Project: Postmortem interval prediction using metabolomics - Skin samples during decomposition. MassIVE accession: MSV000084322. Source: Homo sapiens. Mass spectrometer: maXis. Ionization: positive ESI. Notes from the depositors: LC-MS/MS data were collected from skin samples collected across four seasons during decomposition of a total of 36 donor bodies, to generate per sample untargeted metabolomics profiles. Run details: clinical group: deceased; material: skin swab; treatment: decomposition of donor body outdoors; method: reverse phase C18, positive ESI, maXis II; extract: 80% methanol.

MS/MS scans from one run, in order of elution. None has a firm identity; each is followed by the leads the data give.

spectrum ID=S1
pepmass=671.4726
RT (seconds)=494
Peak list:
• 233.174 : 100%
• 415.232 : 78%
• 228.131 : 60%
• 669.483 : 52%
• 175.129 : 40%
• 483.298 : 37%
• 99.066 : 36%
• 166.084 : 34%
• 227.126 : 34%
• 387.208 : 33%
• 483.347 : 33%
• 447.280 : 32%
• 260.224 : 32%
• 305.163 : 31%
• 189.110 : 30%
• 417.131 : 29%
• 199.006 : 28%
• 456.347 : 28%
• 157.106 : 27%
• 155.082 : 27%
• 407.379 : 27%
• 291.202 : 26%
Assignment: Ion formula C37H67O10+; adduct and structure open. A better scan would help confirm this. Some main peaks are unassigned, so the spectrum may be mixed.

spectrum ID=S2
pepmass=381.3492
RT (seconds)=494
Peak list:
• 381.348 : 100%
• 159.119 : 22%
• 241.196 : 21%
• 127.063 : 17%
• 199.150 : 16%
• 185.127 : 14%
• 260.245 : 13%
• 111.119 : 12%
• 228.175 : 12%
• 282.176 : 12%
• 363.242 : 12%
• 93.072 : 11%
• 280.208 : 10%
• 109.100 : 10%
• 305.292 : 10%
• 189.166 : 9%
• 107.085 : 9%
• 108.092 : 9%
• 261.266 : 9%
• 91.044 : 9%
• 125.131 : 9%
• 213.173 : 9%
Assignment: Tentative composition C28H45+. A better scan would help confirm this.

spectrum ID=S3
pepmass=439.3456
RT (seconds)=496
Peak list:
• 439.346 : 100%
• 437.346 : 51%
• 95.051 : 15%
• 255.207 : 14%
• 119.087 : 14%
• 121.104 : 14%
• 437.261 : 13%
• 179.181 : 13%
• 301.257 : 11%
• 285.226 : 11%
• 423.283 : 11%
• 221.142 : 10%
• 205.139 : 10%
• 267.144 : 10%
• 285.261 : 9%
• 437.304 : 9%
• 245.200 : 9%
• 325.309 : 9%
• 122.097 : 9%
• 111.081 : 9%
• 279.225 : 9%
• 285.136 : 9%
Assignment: Low-mass fragments fit 122.097 C8H12N+, 95.051 C6H7O+.

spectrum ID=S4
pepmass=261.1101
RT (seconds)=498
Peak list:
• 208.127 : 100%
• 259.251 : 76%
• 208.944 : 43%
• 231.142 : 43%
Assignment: Tentative composition C13H18NaO4+. Another ion of the same compound would help confirm this.

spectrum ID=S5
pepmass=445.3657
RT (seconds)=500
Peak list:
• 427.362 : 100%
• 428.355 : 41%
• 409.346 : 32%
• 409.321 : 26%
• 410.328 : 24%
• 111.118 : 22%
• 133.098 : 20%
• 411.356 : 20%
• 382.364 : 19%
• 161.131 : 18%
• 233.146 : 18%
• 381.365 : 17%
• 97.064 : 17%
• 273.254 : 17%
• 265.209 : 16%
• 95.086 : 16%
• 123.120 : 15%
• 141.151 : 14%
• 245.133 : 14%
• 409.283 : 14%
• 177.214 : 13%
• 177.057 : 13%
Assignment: Tentative composition C29H49O3+. Some main peaks are unassigned, so the spectrum may be mixed.

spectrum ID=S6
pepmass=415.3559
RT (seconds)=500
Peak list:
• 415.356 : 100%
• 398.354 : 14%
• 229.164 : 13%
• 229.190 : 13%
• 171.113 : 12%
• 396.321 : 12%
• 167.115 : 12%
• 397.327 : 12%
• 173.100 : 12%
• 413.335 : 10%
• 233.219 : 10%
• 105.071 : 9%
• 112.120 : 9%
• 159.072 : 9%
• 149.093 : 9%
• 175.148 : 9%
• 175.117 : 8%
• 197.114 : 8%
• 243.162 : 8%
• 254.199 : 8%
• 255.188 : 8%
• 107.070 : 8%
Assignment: Tentative composition C28H47O2+. A better scan would help confirm this.

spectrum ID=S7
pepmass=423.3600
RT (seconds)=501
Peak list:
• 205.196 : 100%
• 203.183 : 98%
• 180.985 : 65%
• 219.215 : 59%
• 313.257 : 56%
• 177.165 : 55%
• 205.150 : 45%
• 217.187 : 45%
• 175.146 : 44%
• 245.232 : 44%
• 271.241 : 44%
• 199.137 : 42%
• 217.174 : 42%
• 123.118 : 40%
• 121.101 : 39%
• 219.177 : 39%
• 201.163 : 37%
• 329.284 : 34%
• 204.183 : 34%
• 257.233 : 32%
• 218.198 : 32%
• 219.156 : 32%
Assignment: Tentative composition C30H47O+. A better scan would help confirm this.

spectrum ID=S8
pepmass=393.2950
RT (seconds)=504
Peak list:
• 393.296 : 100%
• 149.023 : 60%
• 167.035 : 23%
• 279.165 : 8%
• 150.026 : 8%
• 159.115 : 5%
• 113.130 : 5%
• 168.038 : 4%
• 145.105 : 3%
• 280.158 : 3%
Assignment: Tentative composition C24H41O4+. A better scan would help confirm this. Estimated probability 0.83.
Peaks:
m/z 393.296 C24H41O4+ (precursor)
m/z 167.035 C8H7O4+
m/z 149.023 C8H5O3+
